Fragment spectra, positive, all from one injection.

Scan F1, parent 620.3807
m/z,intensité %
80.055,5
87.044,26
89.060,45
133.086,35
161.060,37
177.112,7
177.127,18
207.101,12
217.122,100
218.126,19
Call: No confident match or formula. Retention time: 9.7 min.

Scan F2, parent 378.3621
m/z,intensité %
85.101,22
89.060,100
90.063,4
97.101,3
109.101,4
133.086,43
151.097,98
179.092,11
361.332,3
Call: Unassigned. Retention time: 9.6 min.

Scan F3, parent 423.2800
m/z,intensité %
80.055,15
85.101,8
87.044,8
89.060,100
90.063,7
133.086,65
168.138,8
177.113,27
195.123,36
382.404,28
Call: Not annotated. Retention time: 9.7 min.

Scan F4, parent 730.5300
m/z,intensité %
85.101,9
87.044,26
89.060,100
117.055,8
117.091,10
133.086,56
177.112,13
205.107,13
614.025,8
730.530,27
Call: Best ion formula, uncertain: C36H76NO13+. (p = 0.70). Retention time: 9.4 min.
Peaks: 85.101 C6H13+; 87.044 C4H7O2+; 89.060 C4H9O2+; 117.055 C5H9O3+; 117.091 C6H13O2+; 133.086 C6H13O3+; 177.112 C8H17O4+; 205.107 C9H17O5+; 730.530 precursor
Chance of each structure for C36H72O13 [M+NH4]+: CCCCCCCCCCCCOCCOCCOCCOCCOCCOCCOCCOCCOCCOCCOCCC(=O)OC (0.29); CCCCCCCCCCCCOCCOCCOCCOCCOCCOCCOCCOCCOCCOCCOCCOC(C)=O (0.24); not listed (0.47)

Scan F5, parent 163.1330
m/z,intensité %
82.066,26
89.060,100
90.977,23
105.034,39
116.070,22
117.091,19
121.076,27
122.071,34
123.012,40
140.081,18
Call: Ion C8H19O3+, likely [M+H]+ of C8H18O3; structure open. Retention time: 9.7 min.

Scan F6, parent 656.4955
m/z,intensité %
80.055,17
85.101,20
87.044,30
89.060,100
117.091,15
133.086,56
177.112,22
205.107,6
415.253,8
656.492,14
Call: Ion C33H70NO11+, likely [M+NH4]+ of C33H66O11; structure open. (p = 0.81). Retention time: 9.6 min.
Peaks: 85.101 C6H13+; 87.044 C4H7O2+; 89.060 C4H9O2+; 117.091 C6H13O2+; 133.086 C6H13O3+; 177.112 C8H17O4+; 205.107 C9H17O5+; 415.253 C18H39O10+; 656.492 precursor
Chance of each structure for C33H66O11 [M+NH4]+: CCCCCCCCCCCCCOCCOCCOCCOCCOCCOCCOCCOCCOCCC(=O)OC (0.24); CCCCCCCCCCCCOCCOCCOCCOCCOCCOCCOCCOCCOCCC(=O)OCC (0.22); CCCCCCCCCCCCCOCCOCCOCCOCCOCCOCCOCCOCCOCCOC(C)=O (0.07); CCCCCCCCCCOCCOCCOCCOCCOCCOCCOCCOCCOCCC(=O)OC(C)(C)C (0.04); not listed (0.43)

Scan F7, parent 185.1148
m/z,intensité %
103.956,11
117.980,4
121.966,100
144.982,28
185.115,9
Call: Best ion formula, uncertain: C8H18NaO3+. This ion alone may not settle the call. Much of the strong signal is not assigned to this ion. Retention time: 9.8 min.

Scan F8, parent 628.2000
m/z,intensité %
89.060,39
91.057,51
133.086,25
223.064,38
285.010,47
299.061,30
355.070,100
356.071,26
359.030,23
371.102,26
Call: Not annotated. Retention time: 9.7 min.

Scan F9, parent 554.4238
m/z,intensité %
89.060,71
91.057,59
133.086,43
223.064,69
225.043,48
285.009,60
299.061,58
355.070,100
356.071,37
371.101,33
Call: Likely siloxane background ion. (p = 0.95). Retention time: 9.5 min.

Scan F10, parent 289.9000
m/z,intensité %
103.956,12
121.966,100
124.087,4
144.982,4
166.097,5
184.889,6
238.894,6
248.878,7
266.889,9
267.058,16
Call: Likely inorganic or metal-containing ion. (p = 0.80). Retention time: 9.8 min.

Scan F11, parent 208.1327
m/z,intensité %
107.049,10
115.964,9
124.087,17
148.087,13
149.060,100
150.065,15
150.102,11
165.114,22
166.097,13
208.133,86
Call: Best ion formula, uncertain: C12H18NO2+. This spectrum alone may not be enough to confirm it. (p = 0.64). Retention time: 9.8 min.
Peaks: 107.049 C7H7O+; 149.060 C9H9O2+ loss of C3H9N; 208.133 precursor

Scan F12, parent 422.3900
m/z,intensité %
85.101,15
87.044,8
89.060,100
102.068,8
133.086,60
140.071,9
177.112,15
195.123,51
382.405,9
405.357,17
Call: No confident match or formula. Retention time: 9.6 min.

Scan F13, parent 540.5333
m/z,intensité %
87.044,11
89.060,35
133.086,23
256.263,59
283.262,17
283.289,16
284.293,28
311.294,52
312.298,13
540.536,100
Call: Best ion formula, uncertain: C34H70NO3+. (p = 0.86). Retention time: 9.6 min.
Peaks: 87.044 C4H7O2+; 256.263 C16H34NO+; 283.262 C18H35O2+; 284.293 C18H38NO+; 311.294 C20H39O2+; 540.536 precursor

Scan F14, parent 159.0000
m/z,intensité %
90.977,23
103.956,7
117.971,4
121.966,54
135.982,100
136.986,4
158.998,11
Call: Likely inorganic or metal-containing ion. (p = 0.80). Retention time: 9.8 min.

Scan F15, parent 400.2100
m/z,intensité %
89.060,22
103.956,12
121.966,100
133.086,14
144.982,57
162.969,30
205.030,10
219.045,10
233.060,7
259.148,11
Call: No annotation. Retention time: 9.6 min.

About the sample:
Mass spectrometer: Q Exactive
Run type: blank
Study: ONR RatStudy
